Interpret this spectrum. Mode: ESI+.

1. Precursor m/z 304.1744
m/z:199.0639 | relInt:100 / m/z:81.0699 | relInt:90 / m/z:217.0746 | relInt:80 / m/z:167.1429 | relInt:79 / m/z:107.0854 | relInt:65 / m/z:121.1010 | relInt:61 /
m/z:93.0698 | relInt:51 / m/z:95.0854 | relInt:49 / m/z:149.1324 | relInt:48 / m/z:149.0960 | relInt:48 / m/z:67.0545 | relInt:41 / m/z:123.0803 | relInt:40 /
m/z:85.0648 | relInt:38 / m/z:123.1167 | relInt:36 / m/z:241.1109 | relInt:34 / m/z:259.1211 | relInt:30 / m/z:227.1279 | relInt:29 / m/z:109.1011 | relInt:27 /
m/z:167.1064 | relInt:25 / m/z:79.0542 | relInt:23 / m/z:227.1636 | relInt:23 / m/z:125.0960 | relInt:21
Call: Likely formula C14H22O6 ([M+NH4]+, ion C14H26NO6+). This scan alone may not settle the call. RT = 307 s.
Fragment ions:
  67.0545 = C5H7+
  79.0542 = C6H7+
  81.0699 = C6H9+
  85.0648 = C5H9O+
  93.0698 = C7H9+
  95.0854 = C7H11+
  107.0854 = C8H11+
  109.1011 = C8H13+
  121.1010 = C9H13+
  123.0803 = C8H11O+
  123.1167 = C9H15+
  125.0960 = C8H13O+
  149.0960 = C10H13O+
  149.1324 = C11H17+
  167.1064 = C10H15O2+
  167.1429 = C11H19O+
  227.1279 = C12H19O4+
  227.1636 = C13H23O3+

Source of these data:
Organism or sample type: Homo sapiens
Acquired on: Q Exactive
Study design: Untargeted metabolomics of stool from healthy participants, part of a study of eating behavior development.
Extract: ethanol-water (9:1)
Material: stool
Method: C18 RP-UHPLC, Q Exactive, positive mode
Clinical group: healthy
Dataset: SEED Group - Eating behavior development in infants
